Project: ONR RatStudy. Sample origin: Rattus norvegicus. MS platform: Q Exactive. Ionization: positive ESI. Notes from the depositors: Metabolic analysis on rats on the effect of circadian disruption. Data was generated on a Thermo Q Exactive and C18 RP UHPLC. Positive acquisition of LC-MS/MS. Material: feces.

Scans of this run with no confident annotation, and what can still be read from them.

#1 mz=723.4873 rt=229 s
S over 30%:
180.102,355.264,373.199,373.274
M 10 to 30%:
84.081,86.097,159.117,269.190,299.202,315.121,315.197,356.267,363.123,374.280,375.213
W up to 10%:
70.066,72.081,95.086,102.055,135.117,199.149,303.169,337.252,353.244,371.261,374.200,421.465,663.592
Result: Low-mass fragments fit 159.117 C12H15+, 135.117 C10H15+, 102.055 C4H8NO2+, 95.086 C7H11+, 86.097 C5H12N+, 84.081 C5H10N+, 72.081 C4H10N+, 70.066 C4H8N+.

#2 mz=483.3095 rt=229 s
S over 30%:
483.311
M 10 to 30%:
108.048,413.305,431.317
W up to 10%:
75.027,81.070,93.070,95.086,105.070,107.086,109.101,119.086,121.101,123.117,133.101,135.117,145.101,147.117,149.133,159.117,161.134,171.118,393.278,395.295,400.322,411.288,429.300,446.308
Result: Best ion formula, uncertain: C28H44NaO5+.
Annotated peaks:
81.070 C6H9+
93.070 C7H9+
95.086 C7H11+
105.070 C8H9+
107.086 C8H11+
109.101 C8H13+
119.086 C9H11+
121.101 C9H13+
123.117 C9H15+
133.101 C10H13+
135.117 C10H15+
145.101 C11H13+
147.117 C11H15+
149.133 C11H17+
159.117 C12H15+
171.118 C13H15+
395.295 C27H39O2+ (CH5NaO3 lost)
431.317 C27H43O4+ (CHNaO lost)
483.311 precursor

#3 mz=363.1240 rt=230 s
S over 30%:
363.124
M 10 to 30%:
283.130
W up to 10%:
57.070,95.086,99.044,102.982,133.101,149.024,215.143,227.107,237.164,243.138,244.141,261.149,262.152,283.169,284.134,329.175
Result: C17H24NaO5S+; most likely C17H24O5S as [M+Na]+. No structure assigned. Another ion of the same compound would help confirm this.
Annotated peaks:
57.070 C4H9+
95.086 C7H11+
99.044 C5H7O2+
102.982 CH4NaO2S+
133.101 C10H13+
149.024 C8H5O3+
215.143 C15H19O+ (C2H5NaO4S lost)
261.149 C16H21O3+ (CH3NaO2S lost)
283.130 C16H20NaO3+ (CH4O2S lost)
283.169 C17H24NaO2+ (SO3 lost)
363.124 precursor

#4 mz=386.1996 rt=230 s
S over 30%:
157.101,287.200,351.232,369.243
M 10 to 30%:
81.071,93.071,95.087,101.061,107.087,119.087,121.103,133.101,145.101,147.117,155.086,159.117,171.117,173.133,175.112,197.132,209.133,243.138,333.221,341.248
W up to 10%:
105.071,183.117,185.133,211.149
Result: Low-mass fragments fit 173.133 C13H17+, 171.117 C13H15+, 159.117 C12H15+, 157.101 C12H13+, 155.086 C12H11+, 147.117 C11H15+, 145.101 C11H13+, 133.101 C10H13+.

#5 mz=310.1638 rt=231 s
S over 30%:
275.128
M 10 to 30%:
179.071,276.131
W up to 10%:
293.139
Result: Best ion formula, uncertain: C16H24NO5+.
Annotated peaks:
179.071 C10H11O3+ (C6H13NO2 lost)
275.128 C16H19O4+ (H2O + NH3 lost)
293.139 C16H21O5+ (NH3 lost)

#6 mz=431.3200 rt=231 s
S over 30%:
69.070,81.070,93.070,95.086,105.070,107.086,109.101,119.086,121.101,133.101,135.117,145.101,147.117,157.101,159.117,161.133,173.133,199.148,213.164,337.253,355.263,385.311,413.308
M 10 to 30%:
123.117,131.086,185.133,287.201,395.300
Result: Neutral losses: H2O to 413.308, 2 H2O to 395.300. Low-mass fragments fit 173.133 C13H17+, 161.133 C12H17+, 159.117 C12H15+, 157.101 C12H13+, 147.117 C11H15+, 145.101 C11H13+, 135.117 C10H15+, 133.101 C10H13+, 131.086 C10H11+, 123.117 C9H15+, 121.101 C9H13+, 119.086 C9H11+, 109.101 C8H13+, 107.086 C8H11+, 105.070 C8H9+, 95.086 C7H11+, 93.070 C7H9+, 81.070 C6H9+, 69.070 C5H9+.

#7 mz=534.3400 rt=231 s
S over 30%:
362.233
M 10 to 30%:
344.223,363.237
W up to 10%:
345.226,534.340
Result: Formula candidates: C30H48NO7+ (77% of fragment height).

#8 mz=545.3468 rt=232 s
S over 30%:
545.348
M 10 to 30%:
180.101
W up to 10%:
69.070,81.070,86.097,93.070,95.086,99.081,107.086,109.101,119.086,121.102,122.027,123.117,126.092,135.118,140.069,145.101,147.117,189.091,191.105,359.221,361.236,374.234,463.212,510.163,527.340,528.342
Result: Low-mass fragments fit 147.117 C11H15+, 145.101 C11H13+, 135.118 C10H15+, 126.092 C7H12NO+, 123.117 C9H15+, 121.102 C9H13+, 119.086 C9H11+, 109.101 C8H13+, 107.086 C8H11+, 95.086 C7H11+, 93.070 C7H9+, 86.097 C5H12N+, 81.070 C6H9+, 69.070 C5H9+. Often a marker: 86.097 (leucine or isoleucine immonium); isomers are possible.

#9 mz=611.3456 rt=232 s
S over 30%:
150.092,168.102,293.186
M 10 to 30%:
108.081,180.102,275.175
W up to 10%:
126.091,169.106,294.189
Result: Best ion formula, uncertain: C33H47N4O7+. Likely class: Tetrapyrroles and derivatives.
Annotated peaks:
108.081 C7H10N+
126.091 C7H12NO+
150.092 C9H12NO+
168.102 C9H14NO2+
180.102 C10H14NO2+
275.175 C16H23N2O2+
293.186 C16H25N2O3+

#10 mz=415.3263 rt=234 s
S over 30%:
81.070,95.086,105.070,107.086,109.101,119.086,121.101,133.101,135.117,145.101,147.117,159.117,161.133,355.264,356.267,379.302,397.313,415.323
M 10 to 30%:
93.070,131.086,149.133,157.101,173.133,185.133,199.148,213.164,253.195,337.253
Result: Low-mass fragments fit 173.133 C13H17+, 161.133 C12H17+, 159.117 C12H15+, 157.101 C12H13+, 149.133 C11H17+, 147.117 C11H15+, 145.101 C11H13+, 135.117 C10H15+, 133.101 C10H13+, 131.086 C10H11+, 121.101 C9H13+, 119.086 C9H11+, 109.101 C8H13+, 107.086 C8H11+, 105.070 C8H9+, 95.086 C7H11+, 93.070 C7H9+, 81.070 C6H9+.

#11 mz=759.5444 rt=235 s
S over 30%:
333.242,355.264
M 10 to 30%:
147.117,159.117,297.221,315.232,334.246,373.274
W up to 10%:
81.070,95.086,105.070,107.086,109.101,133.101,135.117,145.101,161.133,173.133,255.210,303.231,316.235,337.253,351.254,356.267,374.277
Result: Low-mass fragments fit 173.133 C13H17+, 161.133 C12H17+, 159.117 C12H15+, 147.117 C11H15+, 135.117 C10H15+, 109.101 C8H13+, 107.086 C8H11+, 81.070 C6H9+.

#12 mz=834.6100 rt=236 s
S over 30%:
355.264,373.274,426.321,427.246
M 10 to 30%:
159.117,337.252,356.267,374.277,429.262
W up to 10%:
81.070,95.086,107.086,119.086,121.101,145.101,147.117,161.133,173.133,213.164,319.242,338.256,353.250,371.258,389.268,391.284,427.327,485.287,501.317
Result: [2M+NH4]+ of C24H40O5; probably cholic acid, CC(CCC(=O)O)C1CCC2C3C(O)CC4CC(O)CCC4(C)C3CC(O)C12C or a near isomer. Likely class: Steroids and steroid derivatives. Another ion of the same compound would help confirm this.
Annotated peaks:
81.070 C6H9+
95.086 C7H11+
107.086 C8H11+
119.086 C9H11+
121.101 C9H13+
145.101 C11H13+
147.117 C11H15+
159.117 C12H15+
161.133 C12H17+
173.133 C13H17+
213.164 C16H21+
319.242 C24H31+
337.252 C24H33O+
353.250 C24H33O2+
355.264 C24H35O2+
371.258 C24H35O3+
373.274 C24H37O3+
389.268 C24H37O4+
391.284 C24H39O4+
426.321 C24H44NO5+
427.246 C26H35O5+
429.262 C26H37O5+

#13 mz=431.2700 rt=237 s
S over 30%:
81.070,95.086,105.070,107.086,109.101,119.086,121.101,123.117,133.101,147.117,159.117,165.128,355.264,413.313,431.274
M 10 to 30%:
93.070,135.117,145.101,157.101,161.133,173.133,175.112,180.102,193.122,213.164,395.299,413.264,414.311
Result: Low-mass fragments fit 173.133 C13H17+, 161.133 C12H17+, 159.117 C12H15+, 157.101 C12H13+, 147.117 C11H15+, 145.101 C11H13+, 135.117 C10H15+, 133.101 C10H13+, 123.117 C9H15+, 121.101 C9H13+, 119.086 C9H11+, 109.101 C8H13+, 107.086 C8H11+, 105.070 C8H9+, 95.086 C7H11+, 93.070 C7H9+, 81.070 C6H9+. Formula candidates: C28H35N2O2+ (82% of fragment height).

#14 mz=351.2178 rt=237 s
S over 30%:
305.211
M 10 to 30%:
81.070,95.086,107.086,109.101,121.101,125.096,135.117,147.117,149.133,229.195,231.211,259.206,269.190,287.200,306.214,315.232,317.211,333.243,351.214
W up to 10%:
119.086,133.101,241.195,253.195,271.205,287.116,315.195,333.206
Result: C20H31O5+; most likely C20H30O5 as [M+H]+. No structure assigned. This scan alone may not settle the call.
Annotated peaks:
81.070 C6H9+
95.086 C7H11+
107.086 C8H11+
109.101 C8H13+
119.086 C9H11+
121.101 C9H13+
125.096 C8H13O+
133.101 C10H13+
135.117 C10H15+
147.117 C11H15+
149.133 C11H17+
229.195 C17H25+ (C3H6O5 lost)
231.211 C17H27+ (C3H4O5 lost)
241.195 C18H25+ (C2H6O5 lost)
253.195 C19H25+ (CH6O5 lost)
259.206 C18H27O+ (C2H4O4 lost)
269.190 C19H25O+ (CH6O4 lost)
271.205 C19H27O+ (CH4O4 lost)
287.200 C19H27O2+ (CH2O2 + H2O lost)
305.211 C19H29O3+ (CH2O2 lost)
315.195 C20H27O3+ (2 H2O lost)
333.206 C20H29O4+ (H2O lost)
351.214 precursor
Candidates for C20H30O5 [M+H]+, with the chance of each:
CC1C(=O)C23CC(O)C4C(C)(C(=O)O)CCCC4(C)C2(O)CCC1C3: 15%
CC(C)C1(OO)C=C2C(=O)CC3C(C)(C(=O)O)CCCC3(C)C2CC1: 4%
other: 81%

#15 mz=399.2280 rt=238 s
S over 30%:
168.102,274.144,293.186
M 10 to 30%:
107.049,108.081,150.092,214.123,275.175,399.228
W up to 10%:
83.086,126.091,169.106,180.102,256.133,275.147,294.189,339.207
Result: C23H31N2O4+; most likely C23H30N2O4 as [M+H]+. No structure assigned.
Annotated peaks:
83.086 C6H11+
107.049 C7H7O+
108.081 C7H10N+
126.091 C7H12NO+
150.092 C9H12NO+
168.102 C9H14NO2+
180.102 C10H14NO2+
214.123 C14H16NO+ (C9H15NO3 lost)
256.133 C16H18NO2+ (C7H13NO2 lost)
274.144 C16H20NO3+ (C7H11NO lost)
275.175 C16H23N2O2+ (C7H8O2 lost)
293.186 C16H25N2O3+ (C7H6O lost)
339.207 C21H27N2O2+ (C2H4O2 lost)
399.228 precursor

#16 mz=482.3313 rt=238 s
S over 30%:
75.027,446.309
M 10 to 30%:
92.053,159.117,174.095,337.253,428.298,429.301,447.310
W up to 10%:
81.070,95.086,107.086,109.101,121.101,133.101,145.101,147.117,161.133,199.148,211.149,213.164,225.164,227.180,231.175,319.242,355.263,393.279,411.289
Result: Tentatively CSCCNC(=O)CCC(C)C1CCC2C3C(O)C(O)C4CC(O)CCC4(C)C3CCC12C (C27H47NO4S, [M+H]+). Likely class: Steroids and steroid derivatives.
Annotated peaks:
75.027 C3H7S+
81.070 C6H9+
92.053 C3H10NS+
95.086 C7H11+
107.086 C8H11+
109.101 C8H13+
121.101 C9H13+
133.101 C10H13+
145.101 C11H13+
147.117 C11H15+
159.117 C12H15+
161.133 C12H17+
174.095 C8H16NOS+
199.148 C15H19+
211.149 C16H19+
213.164 C16H21+
225.164 C17H21+
227.180 C17H23+
231.175 C16H23O+
319.242 C24H31+ (C3H17NO4S lost)
337.253 C24H33O+ (C3H15NO3S lost)
355.263 C24H35O2+ (C3H13NO2S lost)
428.298 C27H42NOS+ (3 H2O lost)
429.301 C24H45O4S+ (C3H3N lost)
446.309 C27H44NO2S+ (2 H2O lost)
Candidates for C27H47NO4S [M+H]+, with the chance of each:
CSCCNC(=O)CCC(C)C1CCC2C3C(O)C(O)C4CC(O)CCC4(C)C3CCC12C: 55%
CSCCNC(=O)CCC(C)C1CCC2C3C(O)CC4CC(O)CCC4(C)C3CC(O)C12C: 17%
other: 28%

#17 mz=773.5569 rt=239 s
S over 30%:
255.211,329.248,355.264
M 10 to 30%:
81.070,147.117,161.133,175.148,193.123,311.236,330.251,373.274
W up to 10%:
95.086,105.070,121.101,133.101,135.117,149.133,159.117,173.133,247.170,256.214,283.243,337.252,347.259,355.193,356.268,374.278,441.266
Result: Low-mass fragments fit 173.133 C13H17+, 161.133 C12H17+, 159.117 C12H15+, 149.133 C11H17+, 147.117 C11H15+, 135.117 C10H15+, 133.101 C10H13+, 121.101 C9H13+, 95.086 C7H11+, 81.070 C6H9+.

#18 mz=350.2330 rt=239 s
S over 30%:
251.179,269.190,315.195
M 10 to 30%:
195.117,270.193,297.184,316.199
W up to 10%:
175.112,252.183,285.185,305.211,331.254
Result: [M+NH4]+ of C20H28O4; a weak lead is CC(C)(O)c1ccc2c(c1)C(O)CC1C(C)(C(=O)O)CCCC21C or something close to it.
Annotated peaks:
175.112 C12H15O+ (C8H17NO3 lost)
251.179 C19H23+ (CH9NO4 lost)
269.190 C19H25O+ (CH7NO3 lost)
285.185 C19H25O2+ (CH7NO2 lost)
297.184 C20H25O2+ (2 H2O + NH3 lost)
305.211 C19H29O3+ (CH3NO lost)
315.195 C20H27O3+ (H2O + NH3 lost)
Candidates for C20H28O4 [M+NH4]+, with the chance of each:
CC(C)(O)c1ccc2c(c1)C(O)CC1C(C)(C(=O)O)CCCC21C: 28%
CC(CO)c1ccc2c(c1)C(O)CC1C(C)(C(=O)O)CCCC21C: 12%
1beta,7beta-Dihydroxydehydroabietic acid, CC(C)c1ccc2c(c1)C(O)CC1C(C)(C(=O)O)CCC(O)C21C: 5%
CC(C)(O)c1ccc2c(c1)CCC1C(C)(C(=O)O)CCC(O)C21C: 3%
CC(O)(CO)c1ccc2c(c1)CCC1C(C)(C(=O)O)CCCC21C: 3%
other: 49%

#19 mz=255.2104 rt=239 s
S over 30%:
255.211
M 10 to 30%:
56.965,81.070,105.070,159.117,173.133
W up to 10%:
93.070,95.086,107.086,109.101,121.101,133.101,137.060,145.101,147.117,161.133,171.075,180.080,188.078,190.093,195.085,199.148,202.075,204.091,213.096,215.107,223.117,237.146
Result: Best ion formula, uncertain: C19H27+.
Annotated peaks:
81.070 C6H9+ (C13H18 lost)
93.070 C7H9+ (C12H18 lost)
95.086 C7H11+ (C12H16 lost)
105.070 C8H9+ (C11H18 lost)
107.086 C8H11+ (C11H16 lost)
109.101 C8H13+ (C11H14 lost)
121.101 C9H13+ (C10H14 lost)
133.101 C10H13+ (C9H14 lost)
145.101 C11H13+ (C8H14 lost)
147.117 C11H15+ (C8H12 lost)
159.117 C12H15+ (C7H12 lost)
161.133 C12H17+ (C7H10 lost)
173.133 C13H17+ (C6H10 lost)
199.148 C15H19+ (C4H8 lost)
255.211 precursor
